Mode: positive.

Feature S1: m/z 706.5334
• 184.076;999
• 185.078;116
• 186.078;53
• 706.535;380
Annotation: Ion formula probably C38H75NO8P+. What was isolated is the M+2 isotope of that ion. tR 40 s.

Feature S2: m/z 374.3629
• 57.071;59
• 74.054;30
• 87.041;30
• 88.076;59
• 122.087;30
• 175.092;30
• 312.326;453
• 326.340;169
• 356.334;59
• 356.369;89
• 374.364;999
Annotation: C22H48NO3+; most likely C22H47NO3 as [M+H]+. No structure assigned. A better scan would help confirm this. tR 41 s.
Possible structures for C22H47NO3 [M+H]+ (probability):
2-[hexadecyl-[2-(2-hydroxyethoxy)ethyl]amino]ethanol, CCCCCCCCCCCCCCCCN(CCO)CCOCCO 37%
something else 63%
Annotated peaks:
m/z 57.071 C4H9+
m/z 88.076 C4H10NO+
m/z 312.326 C20H42NO+ loss of C2H6O2
m/z 326.340 C21H44NO+ loss of CH4O2
m/z 374.364 precursor

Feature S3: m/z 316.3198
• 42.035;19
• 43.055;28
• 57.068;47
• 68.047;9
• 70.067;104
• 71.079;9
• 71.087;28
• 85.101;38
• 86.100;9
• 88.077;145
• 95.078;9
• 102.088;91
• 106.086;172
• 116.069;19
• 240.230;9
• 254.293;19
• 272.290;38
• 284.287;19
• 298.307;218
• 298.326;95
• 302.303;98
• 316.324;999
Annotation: Fragments with one fitting formula: 106.086 C4H12NO2+, 85.101 C6H13+, 71.087 C5H11+, 43.055 C3H7+, 42.035 C2H4N+. No confident formula. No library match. tR 37 s.

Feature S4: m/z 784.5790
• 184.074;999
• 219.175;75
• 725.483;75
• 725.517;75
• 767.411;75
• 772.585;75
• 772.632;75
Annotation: C44H83NO8P+; most likely C44H82NO8P as [M+H]+. No structure assigned. tR 40 s.
Annotated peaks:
m/z 219.175 C15H23O+
m/z 725.517 C41H74O8P+ loss of C3H9N

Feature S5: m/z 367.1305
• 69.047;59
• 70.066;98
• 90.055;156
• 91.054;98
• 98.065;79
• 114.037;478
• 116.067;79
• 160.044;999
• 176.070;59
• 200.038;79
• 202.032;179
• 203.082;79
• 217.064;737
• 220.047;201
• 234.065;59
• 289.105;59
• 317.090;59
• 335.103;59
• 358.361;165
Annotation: [M+H]+ of C17H22N2O5S; best candidate, uncertain: COC(=O)C(NC(=O)Cc1ccccc1)C1NC(C(=O)O)C(C)(C)S1. Likely class: Carboxylic acids and derivatives. tR 41 s.
Possible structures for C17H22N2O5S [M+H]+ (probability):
COC(=O)C(NC(=O)Cc1ccccc1)C1NC(C(=O)O)C(C)(C)S1 63%
something else 37%
Annotated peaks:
m/z 70.066 C4H8N+
m/z 90.055 C3H8NO2+
m/z 91.054 C7H7+
m/z 114.037 C5H8NS+
m/z 160.044 C6H10NO2S+
m/z 176.070 C10H10NO2+
m/z 200.038 C8H10NO3S+
m/z 202.032 C11H8NOS+
m/z 203.082 C11H11N2O2+
m/z 289.105 C16H17O5+ loss of CH6N2S
m/z 335.103 C16H19N2O4S+ loss of CH4O

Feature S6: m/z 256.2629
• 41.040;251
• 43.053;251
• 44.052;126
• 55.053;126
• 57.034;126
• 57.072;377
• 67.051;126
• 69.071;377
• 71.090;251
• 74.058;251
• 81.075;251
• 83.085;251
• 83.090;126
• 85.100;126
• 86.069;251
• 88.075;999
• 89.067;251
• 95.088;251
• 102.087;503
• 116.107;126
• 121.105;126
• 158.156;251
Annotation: Fragments with one fitting formula: 88.075 C4H10NO+, 85.100 C6H13+, 83.085 C6H11+, 69.071 C5H9+, 57.034 C3H5O+, 55.053 C4H7+, 43.053 C3H7+, 41.040 C3H5+. No confident formula. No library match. tR 39 s.

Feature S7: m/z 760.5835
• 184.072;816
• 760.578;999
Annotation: C42H83NO8P+; most likely C42H82NO8P as [M+H]+. No structure assigned. Likely class: Glycerophospholipids. tR 39 s.
Annotated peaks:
m/z 184.072 C5H15NO4P+
m/z 760.578 precursor

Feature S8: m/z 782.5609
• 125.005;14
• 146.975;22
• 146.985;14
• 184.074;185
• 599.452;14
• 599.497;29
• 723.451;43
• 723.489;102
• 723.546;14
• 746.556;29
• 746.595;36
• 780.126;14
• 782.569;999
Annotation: Ion formula probably C42H82NNaO8P+. Likely class: Glycerophospholipids. tR 40 s.
Annotated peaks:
m/z 146.985 C4H4O4P+
m/z 723.489 C39H73NaO8P+ loss of C3H9N
m/z 782.569 precursor

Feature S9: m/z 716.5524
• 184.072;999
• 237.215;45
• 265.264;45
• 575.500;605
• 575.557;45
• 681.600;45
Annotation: C40H79NO7P+; most likely C40H78NO7P as [M+H]+. No structure assigned. Likely class: Glycerophospholipids. A better scan would help confirm this. tR 40 s.
Annotated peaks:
m/z 184.072 C5H15NO4P+
m/z 575.500 C37H67O4+

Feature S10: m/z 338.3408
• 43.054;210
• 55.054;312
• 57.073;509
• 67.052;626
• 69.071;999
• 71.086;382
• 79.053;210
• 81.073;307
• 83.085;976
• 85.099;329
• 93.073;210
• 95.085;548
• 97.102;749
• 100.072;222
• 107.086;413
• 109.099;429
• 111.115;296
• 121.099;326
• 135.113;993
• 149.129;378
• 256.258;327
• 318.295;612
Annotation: The ion is C22H44NO+. A better scan would help confirm this. Some main peaks are unassigned, so the spectrum may be mixed. tR 39 s.

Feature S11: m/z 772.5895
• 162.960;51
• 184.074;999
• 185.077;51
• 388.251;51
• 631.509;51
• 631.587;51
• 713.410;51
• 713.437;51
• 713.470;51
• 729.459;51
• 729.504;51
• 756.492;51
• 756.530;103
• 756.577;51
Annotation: C43H83NO8P+; most likely C43H82NO8P as [M+H]+. No structure assigned. A better scan would help confirm this. tR 40 s.
Annotated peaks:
m/z 388.251 C23H34NO4+

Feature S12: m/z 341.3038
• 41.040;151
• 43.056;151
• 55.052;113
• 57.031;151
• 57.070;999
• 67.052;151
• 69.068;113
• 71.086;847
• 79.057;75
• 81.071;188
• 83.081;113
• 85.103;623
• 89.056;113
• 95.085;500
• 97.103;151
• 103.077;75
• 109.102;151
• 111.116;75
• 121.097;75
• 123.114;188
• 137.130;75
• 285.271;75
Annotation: Fragments with one fitting formula: 111.116 C8H15+, 109.102 C8H13+, 81.071 C6H9+, 71.086 C5H11+, 69.068 C5H9+, 57.070 C4H9+, 41.040 C3H5+. No confident formula. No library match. tR 39 s.

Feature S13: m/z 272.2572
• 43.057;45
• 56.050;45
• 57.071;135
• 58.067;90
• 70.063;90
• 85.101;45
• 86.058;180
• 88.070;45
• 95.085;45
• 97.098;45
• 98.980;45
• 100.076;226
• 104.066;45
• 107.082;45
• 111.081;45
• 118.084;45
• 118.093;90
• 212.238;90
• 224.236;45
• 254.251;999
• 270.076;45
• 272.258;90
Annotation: Ion formula probably C16H34NO2+. A better scan would help confirm this. Some main peaks are unassigned, so the spectrum may be mixed. tR 40 s.

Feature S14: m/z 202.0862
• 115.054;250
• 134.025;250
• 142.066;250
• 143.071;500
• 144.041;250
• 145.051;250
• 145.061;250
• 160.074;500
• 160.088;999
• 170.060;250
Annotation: The ion is C12H12NO2+. Likely class: Indoles and derivatives. A better scan would help confirm this. tR 38 s.
Annotated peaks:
m/z 115.054 C9H7+ loss of C3H5NO2
m/z 134.025 C7H4NO2+ loss of C5H8
m/z 142.066 C10H8N+ loss of C2H4O2
m/z 170.060 C11H8NO+ loss of CH4O

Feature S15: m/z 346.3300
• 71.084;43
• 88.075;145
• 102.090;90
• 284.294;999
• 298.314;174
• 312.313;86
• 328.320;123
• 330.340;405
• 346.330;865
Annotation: The ion is C20H44NO3+. A better scan would help confirm this. tR 37 s.
Possible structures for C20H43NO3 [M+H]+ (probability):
2-[2-(2-hydroxyethoxy)ethyl-tetradecylamino]ethanol, CCCCCCCCCCCCCCN(CCO)CCOCCO 48%
something else 52%
Annotated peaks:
m/z 71.084 C5H11+
m/z 88.075 C4H10NO+
m/z 284.294 C18H38NO+ loss of C2H6O2
m/z 328.320 C20H42NO2+ loss of H2O
m/z 346.330 precursor

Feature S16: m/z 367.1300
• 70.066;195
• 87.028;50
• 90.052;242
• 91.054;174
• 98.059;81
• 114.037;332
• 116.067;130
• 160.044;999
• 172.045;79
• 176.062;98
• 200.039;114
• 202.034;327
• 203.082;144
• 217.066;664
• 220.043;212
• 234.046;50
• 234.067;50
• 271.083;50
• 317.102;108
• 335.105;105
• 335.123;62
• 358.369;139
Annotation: [M+H]+ of C17H22N2O5S; a weak lead is COC(=O)C(NC(=O)Cc1ccccc1)C1NC(C(=O)O)C(C)(C)S1 or something close to it. tR 37 s.
Possible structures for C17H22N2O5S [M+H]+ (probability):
COC(=O)C(NC(=O)Cc1ccccc1)C1NC(C(=O)O)C(C)(C)S1 34%
something else 66%
Annotated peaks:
m/z 70.066 C4H8N+
m/z 91.054 C7H7+
m/z 98.059 C5H8NO+
m/z 114.037 C5H8NS+
m/z 160.044 C6H10NO2S+
m/z 203.082 C11H11N2O2+
m/z 220.043 C11H10NO2S+
m/z 335.105 C16H19N2O4S+ loss of CH4O

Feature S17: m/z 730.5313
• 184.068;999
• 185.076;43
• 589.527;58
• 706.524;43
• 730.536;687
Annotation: The ion is C40H77NO8P+. A better scan would help confirm this. Some main peaks are unassigned, so the spectrum may be mixed. tR 40 s.

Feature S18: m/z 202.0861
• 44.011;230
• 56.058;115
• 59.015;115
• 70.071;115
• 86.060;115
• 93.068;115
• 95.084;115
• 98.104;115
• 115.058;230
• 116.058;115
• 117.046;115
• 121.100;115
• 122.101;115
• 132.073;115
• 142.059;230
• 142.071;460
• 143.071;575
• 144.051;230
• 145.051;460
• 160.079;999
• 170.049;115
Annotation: Ion formula probably C12H12NO2+. A better scan would help confirm this. Some main peaks are unassigned, so the spectrum may be mixed. tR 41 s.

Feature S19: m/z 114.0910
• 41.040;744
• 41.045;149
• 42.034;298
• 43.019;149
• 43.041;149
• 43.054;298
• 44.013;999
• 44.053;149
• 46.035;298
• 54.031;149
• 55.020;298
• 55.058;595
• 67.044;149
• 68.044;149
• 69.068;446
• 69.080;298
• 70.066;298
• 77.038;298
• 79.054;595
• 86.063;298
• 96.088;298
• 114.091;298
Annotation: Likely Caprolactam, OC1=NCCCCC1 (C6H11NO, [M+H]+). Likely class: Lactams. tR 37 s.
Possible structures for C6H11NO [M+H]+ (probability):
Caprolactam, OC1=NCCCCC1 88%
Cyclohexanone oxime, ON=C1CCCCC1 3%
something else 9%
Annotated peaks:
m/z 41.040 C3H5+ loss of C3H7NO
m/z 42.034 C2H4N+ loss of C4H8O
m/z 43.054 C3H7+ loss of C3H5NO
m/z 44.013 CH2NO+ loss of C5H10
m/z 69.068 C5H9+ loss of CH3NO
m/z 70.066 C4H8N+ loss of C2H4O
m/z 79.054 C6H7+ loss of H2O + NH3
m/z 114.091 precursor

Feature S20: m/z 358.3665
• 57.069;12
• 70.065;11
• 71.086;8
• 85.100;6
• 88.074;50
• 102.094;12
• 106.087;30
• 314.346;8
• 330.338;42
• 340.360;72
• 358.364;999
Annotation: Losses from the precursor: C2H4 to 330.338. Fragments with one fitting formula: 106.087 C4H12NO2+, 85.100 C6H13+, 71.086 C5H11+, 70.065 C4H8N+, 57.069 C4H9+. No confident formula. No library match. tR 40 s.

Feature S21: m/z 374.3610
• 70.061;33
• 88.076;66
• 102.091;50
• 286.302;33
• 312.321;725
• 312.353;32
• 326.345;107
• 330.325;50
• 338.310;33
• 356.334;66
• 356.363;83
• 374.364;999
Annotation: The ion is C22H48NO3+. Another ion of the same compound would help confirm this. tR 38 s.

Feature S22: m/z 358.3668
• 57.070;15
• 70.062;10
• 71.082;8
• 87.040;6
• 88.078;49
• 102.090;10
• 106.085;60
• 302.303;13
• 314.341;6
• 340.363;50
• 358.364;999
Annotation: Losses from the precursor: C4H8 to 302.303. Fragments with one fitting formula: 106.085 C4H12NO2+, 57.070 C4H9+. No confident formula. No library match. tR 41 s.

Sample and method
Sample origin: Homo sapiens
Acquired on: ABI Sciex 6600 TripleTOF
This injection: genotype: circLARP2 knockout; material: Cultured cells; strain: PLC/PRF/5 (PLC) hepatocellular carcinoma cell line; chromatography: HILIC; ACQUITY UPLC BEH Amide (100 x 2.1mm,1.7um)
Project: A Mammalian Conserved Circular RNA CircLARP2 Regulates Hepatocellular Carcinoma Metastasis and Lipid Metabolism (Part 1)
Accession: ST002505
